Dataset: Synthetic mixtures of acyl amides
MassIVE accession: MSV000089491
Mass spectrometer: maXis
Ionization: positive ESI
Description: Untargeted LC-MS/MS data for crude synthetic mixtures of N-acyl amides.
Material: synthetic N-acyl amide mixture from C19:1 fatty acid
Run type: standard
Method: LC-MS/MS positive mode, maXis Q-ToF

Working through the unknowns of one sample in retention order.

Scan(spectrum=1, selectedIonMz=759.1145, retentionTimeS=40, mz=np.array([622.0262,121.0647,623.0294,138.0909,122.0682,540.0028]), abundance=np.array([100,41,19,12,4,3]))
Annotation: Fragments with one fitting formula: 138.0909 C8H12NO+, 121.0647 C8H9O+. Formula: undetermined. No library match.

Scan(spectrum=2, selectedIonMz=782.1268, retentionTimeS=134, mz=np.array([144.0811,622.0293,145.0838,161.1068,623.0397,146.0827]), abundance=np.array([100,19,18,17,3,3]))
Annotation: Fragments with one fitting formula: 161.1068 C10H13N2+, 144.0811 C10H10N+. Formula: undetermined. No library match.

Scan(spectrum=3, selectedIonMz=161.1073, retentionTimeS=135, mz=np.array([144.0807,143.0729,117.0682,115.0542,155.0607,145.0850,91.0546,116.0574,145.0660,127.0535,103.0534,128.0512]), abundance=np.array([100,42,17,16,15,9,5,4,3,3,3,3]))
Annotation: [M+H]+ of C10H12N2, probably Tryptamine, NCCc1c[nH]c2ccccc12. Likely class: Indoles and derivatives.
Annotated peaks: 91.0546 C7H7+ | 115.0542 C9H7+ | 143.0729 C10H9N+• | 144.0807 C10H10N+
Ranked candidates for C10H12N2 [M+H]+: 0.83 Tryptamine, NCCc1c[nH]c2ccccc12 | 0.17 other

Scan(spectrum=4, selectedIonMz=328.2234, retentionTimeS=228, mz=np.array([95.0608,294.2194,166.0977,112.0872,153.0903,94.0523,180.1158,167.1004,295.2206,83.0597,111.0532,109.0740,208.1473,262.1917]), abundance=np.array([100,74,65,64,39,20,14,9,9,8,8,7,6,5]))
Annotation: Fragments with one fitting formula: 166.0977 C8H12N3O+, 112.0872 C5H10N3+, 95.0608 C5H7N2+. Formula: undetermined. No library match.

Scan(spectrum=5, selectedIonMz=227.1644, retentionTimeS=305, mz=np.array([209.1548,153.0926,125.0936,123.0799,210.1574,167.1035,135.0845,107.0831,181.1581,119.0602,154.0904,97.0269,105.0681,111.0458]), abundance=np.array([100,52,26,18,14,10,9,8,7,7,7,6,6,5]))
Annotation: Ion formula probably C13H23O3+. Another ion of the same compound would help confirm this.

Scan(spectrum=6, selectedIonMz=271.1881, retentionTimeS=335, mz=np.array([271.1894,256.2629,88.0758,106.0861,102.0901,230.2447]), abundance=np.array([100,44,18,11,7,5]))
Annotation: Fragments with one fitting formula: 106.0861 C4H12NO2+. Formula: undetermined. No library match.

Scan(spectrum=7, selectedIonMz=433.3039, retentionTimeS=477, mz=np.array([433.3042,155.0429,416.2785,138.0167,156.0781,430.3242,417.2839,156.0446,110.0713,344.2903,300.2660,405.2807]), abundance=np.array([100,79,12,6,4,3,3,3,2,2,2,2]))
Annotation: Ion formula probably C23H42N2NaO4+. Likely class: Carboxylic acids and derivatives.
Annotated peaks: 138.0167 C4H5NNaO3+ | 155.0429 C4H8N2NaO3+ | 156.0781 C9H11NNa+ | 416.2785 C23H39NNaO4+ | 433.3042 precursor

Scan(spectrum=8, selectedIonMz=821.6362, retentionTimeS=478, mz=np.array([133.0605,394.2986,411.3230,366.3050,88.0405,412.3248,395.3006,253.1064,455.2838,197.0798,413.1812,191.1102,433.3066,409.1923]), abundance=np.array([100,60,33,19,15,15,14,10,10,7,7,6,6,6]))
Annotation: Ion formula probably C46H85N4O8+. Another ion of the same compound would help confirm this.
Annotated peaks: 133.0605 C4H9N2O3+ | 253.1064 C13H17O5+ | 394.2986 C26H38N2O+• | 411.3230 C23H43N2O4+ | 433.3066 C25H41N2O4+

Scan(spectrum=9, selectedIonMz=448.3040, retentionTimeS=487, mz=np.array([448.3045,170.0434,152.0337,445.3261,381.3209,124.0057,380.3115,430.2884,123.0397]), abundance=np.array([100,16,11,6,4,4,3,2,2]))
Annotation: The ion is C24H43NNaO5+. Another ion of the same compound would help confirm this.

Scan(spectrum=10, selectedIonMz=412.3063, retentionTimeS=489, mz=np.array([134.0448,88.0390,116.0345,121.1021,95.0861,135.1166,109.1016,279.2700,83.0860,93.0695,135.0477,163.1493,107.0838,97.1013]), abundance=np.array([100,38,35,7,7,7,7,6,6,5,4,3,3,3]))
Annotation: Tentatively the lipid FA 19:1 amide of aspartic acid (C23H41NO5, [M+H]+).
Annotated peaks: 83.0860 C6H11+ | 88.0390 C3H6NO2+ | 93.0695 C7H9+ | 95.0861 C7H11+ | 109.1016 C8H13+ | 116.0345 C4H6NO3+ | 121.1021 C9H13+ | 134.0448 C4H8NO4+ | 135.1166 C10H15+

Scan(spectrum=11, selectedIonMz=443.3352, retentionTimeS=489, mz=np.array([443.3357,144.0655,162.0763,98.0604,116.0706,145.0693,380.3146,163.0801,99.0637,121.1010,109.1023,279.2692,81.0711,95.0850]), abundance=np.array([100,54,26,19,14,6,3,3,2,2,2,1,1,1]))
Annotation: Fragments with one fitting formula: 162.0763 C6H12NO4+, 144.0655 C6H10NO3+, 116.0706 C5H10NO2+, 98.0604 C5H8NO+. Formula: undetermined. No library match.

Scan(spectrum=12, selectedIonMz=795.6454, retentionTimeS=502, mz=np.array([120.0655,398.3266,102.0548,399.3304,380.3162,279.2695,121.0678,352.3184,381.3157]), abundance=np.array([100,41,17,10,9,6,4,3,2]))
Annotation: Fragments with one fitting formula: 120.0655 C4H10NO3+, 102.0548 C4H8NO2+. Formula: undetermined. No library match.

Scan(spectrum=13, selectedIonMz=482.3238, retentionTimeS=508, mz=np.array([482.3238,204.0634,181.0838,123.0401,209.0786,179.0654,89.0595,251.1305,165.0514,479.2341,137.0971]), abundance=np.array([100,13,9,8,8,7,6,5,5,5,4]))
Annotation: Ion C28H45NNaO4+, likely [M+Na]+ of C28H45NO4; structure open. Another ion of the same compound would help confirm this.
Annotated peaks: 165.0514 C7H10NaO3+ | 181.0838 C8H14NaO3+ | 204.0634 C9H11NNaO3+ | 209.0786 C9H14NaO4+ | 251.1305 C17H17NO+• | 482.3238 precursor

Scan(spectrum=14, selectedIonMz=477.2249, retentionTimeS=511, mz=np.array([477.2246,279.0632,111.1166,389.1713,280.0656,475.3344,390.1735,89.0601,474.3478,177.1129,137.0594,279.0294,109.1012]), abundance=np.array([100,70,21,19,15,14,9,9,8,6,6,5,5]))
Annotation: [M+Na]+ of C27H34O6; a weak lead is CC(C)C(=O)OCC(C)(C)C(OC(=O)c1ccccc1C(=O)OCc1ccccc1)C(C)C or something close to it.
Annotated peaks: 109.1012 C8H13+ | 111.1166 C8H15+ | 137.0594 C8H9O2+ | 279.0632 C15H12NaO4+ | 389.1713 C23H26NaO4+ | 477.2246 precursor
Ranked candidates for C27H34O6 [M+Na]+: 0.53 CC(C)C(=O)OCC(C)(C)C(OC(=O)c1ccccc1C(=O)OCc1ccccc1)C(C)C | 0.08 CCCC(=O)OCC(C)(C)C(OC(=O)c1ccccc1C(=O)OCc1ccccc1)C(C)C | 0.03 CC(C)C(=O)OC(C(C)C)C(C)(C)COC(=O)c1ccccc1C(=O)OCc1ccccc1 (in silico) | 0.36 other

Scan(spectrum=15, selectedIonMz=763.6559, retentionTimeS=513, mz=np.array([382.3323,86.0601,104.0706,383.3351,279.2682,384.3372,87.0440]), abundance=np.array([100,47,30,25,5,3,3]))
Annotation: Ion formula probably C46H87N2O6+. This scan alone may not settle the call.
Annotated peaks: 86.0601 C4H8NO+ | 104.0706 C4H10NO2+ | 279.2682 C19H35O+ | 382.3323 C23H44NO3+

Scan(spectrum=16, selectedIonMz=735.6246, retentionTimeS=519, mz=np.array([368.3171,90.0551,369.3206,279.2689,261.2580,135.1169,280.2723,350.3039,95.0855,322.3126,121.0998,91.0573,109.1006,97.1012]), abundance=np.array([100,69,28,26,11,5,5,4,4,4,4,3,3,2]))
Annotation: Ion formula probably C44H83N2O6+.

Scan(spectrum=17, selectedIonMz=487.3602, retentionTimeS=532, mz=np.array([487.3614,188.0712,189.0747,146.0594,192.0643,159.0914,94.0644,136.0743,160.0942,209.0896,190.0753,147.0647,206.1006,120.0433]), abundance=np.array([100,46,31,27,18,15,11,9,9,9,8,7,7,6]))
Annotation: Fragments with one fitting formula: 159.0914 C10H11N2+. Commonly read as 159.0914 (tryptophan immonium), though other structures fit. Formula: undetermined. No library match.

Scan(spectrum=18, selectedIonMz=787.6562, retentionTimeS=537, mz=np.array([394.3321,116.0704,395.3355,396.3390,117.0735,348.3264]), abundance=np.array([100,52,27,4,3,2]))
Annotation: Ion formula probably C48H87N2O6+.
Annotated peaks: 116.0704 C5H10NO2+ | 394.3321 C24H44NO3+

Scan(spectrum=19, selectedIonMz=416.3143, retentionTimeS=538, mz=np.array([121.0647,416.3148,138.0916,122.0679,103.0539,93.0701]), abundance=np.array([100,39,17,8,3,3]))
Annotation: Fragments with one fitting formula: 138.0916 C8H12NO+, 121.0647 C8H9O+. Formula: undetermined. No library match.

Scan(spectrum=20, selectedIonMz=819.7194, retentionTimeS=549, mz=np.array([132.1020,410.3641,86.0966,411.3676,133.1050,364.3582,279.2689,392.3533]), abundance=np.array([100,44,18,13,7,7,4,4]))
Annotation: Fragments with one fitting formula: 132.1020 C6H14NO2+, 86.0966 C5H12N+. Commonly read as 86.0966 (leucine or isoleucine immonium), though other structures fit. Formula: undetermined. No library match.

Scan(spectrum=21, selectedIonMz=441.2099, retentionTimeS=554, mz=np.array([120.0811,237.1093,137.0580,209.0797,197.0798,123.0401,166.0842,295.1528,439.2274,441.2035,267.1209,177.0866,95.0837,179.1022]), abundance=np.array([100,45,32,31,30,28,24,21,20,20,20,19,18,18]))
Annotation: Fragments with one fitting formula: 120.0811 C8H10N+. Commonly read as 120.0811 (phenylalanine immonium), though other structures fit. Formula: undetermined. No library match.

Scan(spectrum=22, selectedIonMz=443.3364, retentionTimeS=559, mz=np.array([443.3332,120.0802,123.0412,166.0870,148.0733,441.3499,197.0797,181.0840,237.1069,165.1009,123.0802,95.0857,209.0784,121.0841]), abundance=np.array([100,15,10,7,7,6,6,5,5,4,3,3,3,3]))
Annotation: Fragments with one fitting formula: 123.0802 C8H11O+, 95.0857 C7H11+. Formula: undetermined. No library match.

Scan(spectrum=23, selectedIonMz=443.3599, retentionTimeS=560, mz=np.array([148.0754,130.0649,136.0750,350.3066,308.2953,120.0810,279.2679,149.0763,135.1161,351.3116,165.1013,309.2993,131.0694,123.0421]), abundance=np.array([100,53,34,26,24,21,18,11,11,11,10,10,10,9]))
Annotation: Fragments with one fitting formula: 130.0649 C9H8N+, 120.0810 C8H10N+. Commonly read as 130.0649 (indole methylene), 120.0810 (phenylalanine immonium), though other structures fit. Formula: undetermined. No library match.

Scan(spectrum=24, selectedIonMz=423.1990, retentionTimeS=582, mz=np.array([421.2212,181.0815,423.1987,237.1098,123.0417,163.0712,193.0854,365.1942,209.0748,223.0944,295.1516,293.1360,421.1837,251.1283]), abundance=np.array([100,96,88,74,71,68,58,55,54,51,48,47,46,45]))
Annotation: Ion formula probably C20H32NaO8+. This scan alone may not settle the call.

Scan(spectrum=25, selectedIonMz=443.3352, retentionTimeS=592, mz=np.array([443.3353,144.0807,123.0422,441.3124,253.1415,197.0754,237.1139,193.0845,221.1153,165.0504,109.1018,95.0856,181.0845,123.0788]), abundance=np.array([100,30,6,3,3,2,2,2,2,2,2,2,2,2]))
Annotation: Fragments with one fitting formula: 144.0807 C10H10N+, 95.0856 C7H11+. Formula: undetermined. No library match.

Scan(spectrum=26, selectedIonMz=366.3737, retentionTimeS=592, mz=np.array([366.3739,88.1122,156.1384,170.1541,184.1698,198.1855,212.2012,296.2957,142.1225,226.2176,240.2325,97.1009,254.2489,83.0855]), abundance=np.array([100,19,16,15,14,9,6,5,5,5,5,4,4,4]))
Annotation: Ion C24H48NO+, likely [M+H]+ of C24H47NO; structure open. Likely class: Fatty Acyls.
Annotated peaks: 83.0855 C6H11+ | 88.1122 C5H14N+ | 97.1009 C7H13+ | 142.1225 C8H16NO+ | 156.1384 C9H18NO+ | 170.1541 C10H20NO+ | 184.1698 C11H22NO+ | 198.1855 C12H24NO+ | 212.2012 C13H26NO+ | 240.2325 C15H30NO+ | 296.2957 C19H38NO+ | 366.3739 precursor
Ranked candidates for C24H47NO [M+H]+: 0.20 amylamine-C19:1, CCCCCCCCC=CCCCCCCCCC(=O)NCCCCC | 0.80 other

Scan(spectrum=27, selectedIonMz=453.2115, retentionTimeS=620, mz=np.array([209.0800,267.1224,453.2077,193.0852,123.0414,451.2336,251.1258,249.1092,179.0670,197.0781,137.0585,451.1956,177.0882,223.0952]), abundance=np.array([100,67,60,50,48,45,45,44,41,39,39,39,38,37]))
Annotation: Ion C21H34NaO9+, likely [M+Na]+ of C21H34O9; structure open.
Annotated peaks: 177.0882 C9H14NaO2+ | 179.0670 C8H12NaO3+ | 193.0852 C11H13O3+ | 197.0781 C8H14NaO4+ | 209.0800 C11H13O4+ | 249.1092 C12H18NaO4+ | 251.1258 C12H20NaO4+ | 267.1224 C14H19O5+ | 453.2077 precursor

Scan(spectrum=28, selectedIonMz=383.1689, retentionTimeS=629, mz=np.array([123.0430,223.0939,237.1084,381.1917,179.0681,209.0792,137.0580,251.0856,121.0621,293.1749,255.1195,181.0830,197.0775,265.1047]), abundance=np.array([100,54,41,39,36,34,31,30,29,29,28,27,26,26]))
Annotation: Ion C17H28NaO8+, likely [M+Na]+ of C17H28O8; structure open. This scan alone may not settle the call.
Annotated peaks: 121.0621 C6H10NaO+ | 137.0580 C6H10NaO2+ | 179.0681 C8H12NaO3+ | 181.0830 C8H14NaO3+ | 197.0775 C8H14NaO4+ | 209.0792 C9H14NaO4+ | 223.0939 C10H16NaO4+ | 255.1195 C11H20NaO5+ | 265.1047 C12H18NaO5+

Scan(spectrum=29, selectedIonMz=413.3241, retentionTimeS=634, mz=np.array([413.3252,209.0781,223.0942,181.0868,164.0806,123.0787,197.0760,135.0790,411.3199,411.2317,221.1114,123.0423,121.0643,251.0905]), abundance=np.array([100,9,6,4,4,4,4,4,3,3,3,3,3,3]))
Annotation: Fragments with one fitting formula: 121.0643 C8H9O+. Formula: undetermined. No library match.
